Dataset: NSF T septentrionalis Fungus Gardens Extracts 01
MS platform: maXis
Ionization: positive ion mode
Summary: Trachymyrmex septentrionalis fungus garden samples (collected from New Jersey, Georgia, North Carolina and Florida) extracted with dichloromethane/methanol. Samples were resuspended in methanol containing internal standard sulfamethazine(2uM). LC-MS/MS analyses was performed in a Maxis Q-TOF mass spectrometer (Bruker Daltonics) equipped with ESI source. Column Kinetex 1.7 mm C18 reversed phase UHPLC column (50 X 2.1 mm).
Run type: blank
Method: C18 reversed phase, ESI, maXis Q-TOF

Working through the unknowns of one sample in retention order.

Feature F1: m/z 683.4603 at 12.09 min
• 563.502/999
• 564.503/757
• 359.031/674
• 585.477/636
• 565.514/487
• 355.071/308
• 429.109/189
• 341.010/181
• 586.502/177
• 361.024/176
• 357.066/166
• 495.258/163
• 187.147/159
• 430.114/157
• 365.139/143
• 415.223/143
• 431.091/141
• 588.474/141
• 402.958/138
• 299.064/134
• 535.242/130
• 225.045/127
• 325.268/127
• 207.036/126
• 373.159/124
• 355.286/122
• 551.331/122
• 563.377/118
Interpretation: Probably PA 33:1, C36H69O8P, as [M+Na]+.

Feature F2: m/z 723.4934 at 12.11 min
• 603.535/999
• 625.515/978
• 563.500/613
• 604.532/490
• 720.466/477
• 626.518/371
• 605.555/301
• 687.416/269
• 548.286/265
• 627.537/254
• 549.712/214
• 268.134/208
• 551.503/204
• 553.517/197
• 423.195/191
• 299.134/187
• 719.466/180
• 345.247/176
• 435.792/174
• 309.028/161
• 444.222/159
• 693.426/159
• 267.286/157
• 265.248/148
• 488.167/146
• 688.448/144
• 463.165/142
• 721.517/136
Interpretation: Ion formula probably C39H73NaO8P+.

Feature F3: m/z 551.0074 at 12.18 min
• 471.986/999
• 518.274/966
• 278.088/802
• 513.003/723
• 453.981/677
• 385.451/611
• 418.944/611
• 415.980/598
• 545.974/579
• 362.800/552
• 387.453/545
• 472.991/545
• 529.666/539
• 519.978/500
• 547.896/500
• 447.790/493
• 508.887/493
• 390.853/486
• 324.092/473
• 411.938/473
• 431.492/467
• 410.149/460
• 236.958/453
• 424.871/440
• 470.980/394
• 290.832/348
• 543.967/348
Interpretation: Reads as inorganic or metal-containing ion. Estimated probability 0.65.

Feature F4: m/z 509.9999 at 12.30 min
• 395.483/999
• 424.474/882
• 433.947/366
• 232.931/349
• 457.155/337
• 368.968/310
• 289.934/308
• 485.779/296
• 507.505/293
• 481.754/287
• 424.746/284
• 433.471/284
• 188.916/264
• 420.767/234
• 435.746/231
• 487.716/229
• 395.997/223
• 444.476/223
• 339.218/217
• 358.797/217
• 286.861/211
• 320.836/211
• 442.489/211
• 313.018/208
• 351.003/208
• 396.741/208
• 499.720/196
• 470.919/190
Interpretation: Reads as inorganic or metal-containing ion. Estimated probability 0.65.

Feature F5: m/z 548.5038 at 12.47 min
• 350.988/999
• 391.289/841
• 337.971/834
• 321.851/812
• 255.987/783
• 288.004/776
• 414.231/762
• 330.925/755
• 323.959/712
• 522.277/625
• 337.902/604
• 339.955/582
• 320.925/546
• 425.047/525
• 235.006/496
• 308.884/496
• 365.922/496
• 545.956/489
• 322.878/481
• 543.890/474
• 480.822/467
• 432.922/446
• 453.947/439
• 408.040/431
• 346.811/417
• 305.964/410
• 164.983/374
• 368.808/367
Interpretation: Reads as inorganic or metal-containing ion. Estimated probability 0.65.
